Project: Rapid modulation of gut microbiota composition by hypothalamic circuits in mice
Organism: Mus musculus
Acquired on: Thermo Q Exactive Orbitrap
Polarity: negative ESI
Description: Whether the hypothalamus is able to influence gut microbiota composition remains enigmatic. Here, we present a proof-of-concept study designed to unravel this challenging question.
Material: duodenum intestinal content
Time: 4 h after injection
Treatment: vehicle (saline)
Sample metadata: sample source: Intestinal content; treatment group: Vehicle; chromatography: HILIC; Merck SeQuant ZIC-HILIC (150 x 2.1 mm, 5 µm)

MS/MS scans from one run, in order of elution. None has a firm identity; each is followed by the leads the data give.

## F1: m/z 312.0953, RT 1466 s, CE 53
70.070 22
91.993 49
107.038 54 C6H5NO-•
134.049 100 C7H6N2O-•
-> [M+HCOO]- of C10H13N5O4; best candidate, uncertain: Adenosine, Nc1ncnc2c1ncn2C1OC(CO)C(O)C1O.
Possible structures for C10H13N5O4 [M+HCOO]- (probability): Adenosine, Nc1ncnc2c1ncn2C1OC(CO)C(O)C1O (0.68) | not listed (0.32)

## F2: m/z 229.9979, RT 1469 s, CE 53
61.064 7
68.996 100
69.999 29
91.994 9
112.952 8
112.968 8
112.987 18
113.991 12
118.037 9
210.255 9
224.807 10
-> Ion formula probably C4H3F6O4-. The selected precursor is its M+1 isotope peak.

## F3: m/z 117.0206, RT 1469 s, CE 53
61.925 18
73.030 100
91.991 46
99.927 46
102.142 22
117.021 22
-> Losses from the precursor: CO2 to 73.030. Small ions: 73.030 C3H5O2-. Formula: undetermined. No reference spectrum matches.

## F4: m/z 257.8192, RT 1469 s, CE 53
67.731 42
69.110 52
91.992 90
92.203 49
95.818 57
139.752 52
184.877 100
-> Reads as inorganic or metal-containing ion. This scan alone may not settle the call.

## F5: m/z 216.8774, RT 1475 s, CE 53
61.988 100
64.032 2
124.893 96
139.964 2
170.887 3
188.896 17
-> Reads as inorganic or metal-containing ion.

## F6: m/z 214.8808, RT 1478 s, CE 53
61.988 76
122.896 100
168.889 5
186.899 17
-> Reads as inorganic or metal-containing ion.

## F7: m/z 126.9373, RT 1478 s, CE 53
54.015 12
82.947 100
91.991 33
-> Reads as inorganic or metal-containing ion. This scan alone may not settle the call.

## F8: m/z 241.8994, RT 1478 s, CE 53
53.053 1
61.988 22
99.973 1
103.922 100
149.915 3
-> Reads as inorganic or metal-containing ion.
